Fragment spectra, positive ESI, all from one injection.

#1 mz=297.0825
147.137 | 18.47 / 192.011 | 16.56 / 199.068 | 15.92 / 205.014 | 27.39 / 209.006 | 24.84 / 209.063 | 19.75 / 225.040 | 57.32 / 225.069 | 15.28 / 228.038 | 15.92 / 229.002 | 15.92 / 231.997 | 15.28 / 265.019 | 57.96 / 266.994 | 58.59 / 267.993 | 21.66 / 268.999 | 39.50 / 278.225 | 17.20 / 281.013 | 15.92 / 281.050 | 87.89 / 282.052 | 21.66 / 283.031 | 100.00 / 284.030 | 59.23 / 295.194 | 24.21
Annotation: Likely siloxane background ion. This scan alone may not settle the call. Confidence 0.93. Eluted at 10.5 min.

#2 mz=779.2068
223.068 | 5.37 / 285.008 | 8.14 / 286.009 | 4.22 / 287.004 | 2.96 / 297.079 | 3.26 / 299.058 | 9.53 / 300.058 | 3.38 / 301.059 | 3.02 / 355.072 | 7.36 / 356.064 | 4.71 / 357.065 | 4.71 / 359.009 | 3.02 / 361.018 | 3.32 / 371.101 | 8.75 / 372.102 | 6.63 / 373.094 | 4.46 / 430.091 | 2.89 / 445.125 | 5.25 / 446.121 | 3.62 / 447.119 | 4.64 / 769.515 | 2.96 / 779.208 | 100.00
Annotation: Formula: undetermined. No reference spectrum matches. Eluted at 12.3 min.

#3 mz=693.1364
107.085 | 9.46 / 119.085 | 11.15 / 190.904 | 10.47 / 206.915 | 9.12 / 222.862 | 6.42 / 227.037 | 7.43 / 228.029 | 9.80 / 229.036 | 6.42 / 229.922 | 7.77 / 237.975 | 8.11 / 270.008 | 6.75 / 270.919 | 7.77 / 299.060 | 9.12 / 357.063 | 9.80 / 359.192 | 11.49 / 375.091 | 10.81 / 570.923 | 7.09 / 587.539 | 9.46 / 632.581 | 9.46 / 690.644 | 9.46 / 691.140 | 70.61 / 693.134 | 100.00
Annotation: Formula: undetermined. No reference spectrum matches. Eluted at 13.1 min.

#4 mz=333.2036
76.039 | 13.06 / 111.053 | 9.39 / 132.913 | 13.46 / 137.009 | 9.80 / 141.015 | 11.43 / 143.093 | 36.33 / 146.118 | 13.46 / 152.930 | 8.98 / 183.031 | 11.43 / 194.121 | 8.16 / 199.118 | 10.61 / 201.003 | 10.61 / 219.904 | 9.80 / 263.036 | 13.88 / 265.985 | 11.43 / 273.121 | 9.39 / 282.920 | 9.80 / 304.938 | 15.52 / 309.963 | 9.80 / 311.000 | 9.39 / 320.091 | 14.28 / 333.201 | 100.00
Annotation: Formula: undetermined. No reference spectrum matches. Eluted at 6.0 min.

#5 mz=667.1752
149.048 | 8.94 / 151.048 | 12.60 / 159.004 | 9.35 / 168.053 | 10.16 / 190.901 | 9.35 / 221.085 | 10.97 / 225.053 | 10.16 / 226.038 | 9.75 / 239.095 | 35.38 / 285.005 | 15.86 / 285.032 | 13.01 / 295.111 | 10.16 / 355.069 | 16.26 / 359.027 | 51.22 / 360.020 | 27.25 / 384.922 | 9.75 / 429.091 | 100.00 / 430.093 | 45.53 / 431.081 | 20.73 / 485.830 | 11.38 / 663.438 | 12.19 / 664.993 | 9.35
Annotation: Likely siloxane background ion. This scan alone may not settle the call. Confidence 0.93. Eluted at 13.6 min.

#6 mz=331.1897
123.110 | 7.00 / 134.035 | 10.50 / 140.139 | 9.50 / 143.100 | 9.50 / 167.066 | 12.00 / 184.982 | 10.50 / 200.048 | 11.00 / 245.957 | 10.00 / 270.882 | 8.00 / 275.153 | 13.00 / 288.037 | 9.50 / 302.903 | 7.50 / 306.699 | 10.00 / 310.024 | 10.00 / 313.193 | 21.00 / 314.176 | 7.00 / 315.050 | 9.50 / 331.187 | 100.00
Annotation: Best ion formula, uncertain: C18H28NaO4+. This ion alone may not settle the call. Eluted at 6.9 min.

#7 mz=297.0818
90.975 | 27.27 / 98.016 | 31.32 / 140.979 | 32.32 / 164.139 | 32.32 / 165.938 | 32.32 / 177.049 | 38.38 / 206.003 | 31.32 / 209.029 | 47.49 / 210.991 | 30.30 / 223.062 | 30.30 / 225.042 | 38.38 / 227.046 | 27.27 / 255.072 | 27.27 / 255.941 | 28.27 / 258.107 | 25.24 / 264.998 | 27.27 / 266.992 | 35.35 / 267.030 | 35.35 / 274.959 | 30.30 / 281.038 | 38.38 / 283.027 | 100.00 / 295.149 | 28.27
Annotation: Neutral losses: C2H2O to 255.072. Formula: undetermined. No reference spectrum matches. Eluted at 6.6 min.

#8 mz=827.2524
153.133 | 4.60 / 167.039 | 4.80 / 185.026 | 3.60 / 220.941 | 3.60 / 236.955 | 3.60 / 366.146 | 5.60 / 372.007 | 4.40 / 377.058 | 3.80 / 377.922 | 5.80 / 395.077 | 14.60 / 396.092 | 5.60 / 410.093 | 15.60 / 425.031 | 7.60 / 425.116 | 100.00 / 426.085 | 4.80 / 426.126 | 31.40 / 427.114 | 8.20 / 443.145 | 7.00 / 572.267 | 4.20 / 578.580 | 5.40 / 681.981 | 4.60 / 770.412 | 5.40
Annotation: [2M+Na]+ of C21H22O8; a weak lead is Nobiletin, COc1ccc(-c2cc(=O)c3c(OC)c(OC)c(OC)c(OC)c3o2)cc1OC or something close to it. This ion alone may not settle the call. Confidence 0.60. Eluted at 5.2 min.

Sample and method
Species: Citrus sinensis
Acquired on: maXis 4G
Study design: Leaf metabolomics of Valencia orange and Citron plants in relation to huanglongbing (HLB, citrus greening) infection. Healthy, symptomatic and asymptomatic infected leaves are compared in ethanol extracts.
Extract: ethanol
Material: leaf
Strain: Valencia orange
Study: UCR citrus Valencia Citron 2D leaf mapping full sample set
